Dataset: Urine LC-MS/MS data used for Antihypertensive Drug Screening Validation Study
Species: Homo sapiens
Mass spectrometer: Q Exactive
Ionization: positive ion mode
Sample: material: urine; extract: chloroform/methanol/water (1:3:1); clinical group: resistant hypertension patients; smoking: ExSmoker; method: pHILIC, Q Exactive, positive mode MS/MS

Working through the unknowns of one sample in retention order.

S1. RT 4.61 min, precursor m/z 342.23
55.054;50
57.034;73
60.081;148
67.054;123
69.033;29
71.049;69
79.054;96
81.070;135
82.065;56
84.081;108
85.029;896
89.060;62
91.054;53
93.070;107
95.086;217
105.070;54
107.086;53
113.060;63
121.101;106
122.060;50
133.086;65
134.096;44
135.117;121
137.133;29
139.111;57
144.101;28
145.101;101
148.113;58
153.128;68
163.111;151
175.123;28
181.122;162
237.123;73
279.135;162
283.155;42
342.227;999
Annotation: Small ions: 153.128 C10H17O+, 148.113 C10H14N+, 135.117 C10H15+, 133.086 C6H13O3+, 122.060 C7H8NO+, 121.101 C9H13+, 113.060 C6H9O2+, 107.086 C8H11+, 105.070 C8H9+, 95.086 C7H11+, 93.070 C7H9+, 91.054 C7H7+, 89.060 C4H9O2+, 85.029 C4H5O2+, 84.081 C5H10N+, 82.065 C5H8N+, 81.070 C6H9+, 79.054 C6H7+, 71.049 C4H7O+, 67.054 C5H7+, 60.081 C3H10N+, 57.034 C3H5O+, 55.054 C4H7+. Often a marker: 85.029 (the acylcarnitine marker); isomers are possible. No formula scored well. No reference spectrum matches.

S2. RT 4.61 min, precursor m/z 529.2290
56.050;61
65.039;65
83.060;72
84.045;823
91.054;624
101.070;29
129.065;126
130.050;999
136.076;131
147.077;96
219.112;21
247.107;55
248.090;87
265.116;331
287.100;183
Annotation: Small ions: 147.077 C5H11N2O3+, 136.076 C8H10NO+, 130.050 C5H8NO3+, 129.065 C5H9N2O2+, 91.054 C7H7+, 84.045 C4H6NO+, 83.060 C4H7N2+, 65.039 C5H5+, 56.050 C3H6N+. Often a marker: 91.054 (benzyl or tropylium), 84.045 (glutamate or glutamine fragment); isomers are possible. No formula scored well. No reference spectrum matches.

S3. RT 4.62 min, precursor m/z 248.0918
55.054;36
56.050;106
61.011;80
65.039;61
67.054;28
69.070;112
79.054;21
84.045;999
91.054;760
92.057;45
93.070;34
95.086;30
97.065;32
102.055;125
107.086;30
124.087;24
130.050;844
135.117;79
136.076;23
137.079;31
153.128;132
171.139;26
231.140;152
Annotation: Small ions: 130.050 C5H8NO3+, 102.055 C4H8NO2+, 91.054 C7H7+, 84.045 C4H6NO+, 69.070 C5H9+, 65.039 C5H5+, 56.050 C3H6N+. Often a marker: 91.054 (benzyl or tropylium), 84.045 (glutamate or glutamine fragment); isomers are possible. No formula scored well. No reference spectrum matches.

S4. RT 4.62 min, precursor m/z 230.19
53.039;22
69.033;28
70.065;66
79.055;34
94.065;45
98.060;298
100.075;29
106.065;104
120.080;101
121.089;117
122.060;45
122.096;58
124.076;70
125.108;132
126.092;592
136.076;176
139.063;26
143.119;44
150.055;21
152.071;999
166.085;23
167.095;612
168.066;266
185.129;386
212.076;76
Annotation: Small ions: 120.080 C8H10N+, 106.065 C7H8N+, 70.065 C4H8N+. No formula scored well. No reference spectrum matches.

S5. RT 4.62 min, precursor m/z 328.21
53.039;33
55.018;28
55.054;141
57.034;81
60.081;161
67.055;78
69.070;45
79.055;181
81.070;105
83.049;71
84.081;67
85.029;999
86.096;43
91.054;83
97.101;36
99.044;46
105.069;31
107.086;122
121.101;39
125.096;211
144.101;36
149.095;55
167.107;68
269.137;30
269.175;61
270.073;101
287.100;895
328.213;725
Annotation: Small ions: 125.096 C8H13O+, 107.086 C8H11+, 91.054 C7H7+, 85.029 C4H5O2+, 84.081 C5H10N+, 83.049 C5H7O+, 81.070 C6H9+, 79.055 C6H7+, 67.055 C5H7+, 60.081 C3H10N+, 57.034 C3H5O+, 55.054 C4H7+. Often a marker: 85.029 (the acylcarnitine marker); isomers are possible. No formula scored well. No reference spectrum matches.

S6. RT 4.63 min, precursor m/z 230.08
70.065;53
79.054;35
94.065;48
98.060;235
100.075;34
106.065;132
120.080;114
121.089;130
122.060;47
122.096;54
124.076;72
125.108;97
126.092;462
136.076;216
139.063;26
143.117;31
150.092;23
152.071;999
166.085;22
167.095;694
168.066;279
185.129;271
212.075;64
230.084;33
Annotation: Small ions: 168.066 C8H10NO3+, 152.071 C8H10NO2+, 136.076 C8H10NO+, 126.092 C7H12NO+, 125.108 C7H13N2+, 124.076 C7H10NO+, 106.065 C7H8N+, 98.060 C5H8NO+, 70.065 C4H8N+. Often a marker: 136.076 (tyrosine immonium); isomers are possible. No formula scored well. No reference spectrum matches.

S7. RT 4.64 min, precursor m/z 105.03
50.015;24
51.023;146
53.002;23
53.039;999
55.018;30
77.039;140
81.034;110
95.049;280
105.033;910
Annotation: Small ions: 81.034 C5H5O+, 53.039 C4H5+, 51.023 C4H3+. No formula scored well. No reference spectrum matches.

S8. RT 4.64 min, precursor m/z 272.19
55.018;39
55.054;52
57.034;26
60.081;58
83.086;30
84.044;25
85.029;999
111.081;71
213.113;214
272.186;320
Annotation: Small ions: 60.081 C3H10N+, 55.054 C4H7+. No formula scored well. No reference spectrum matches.
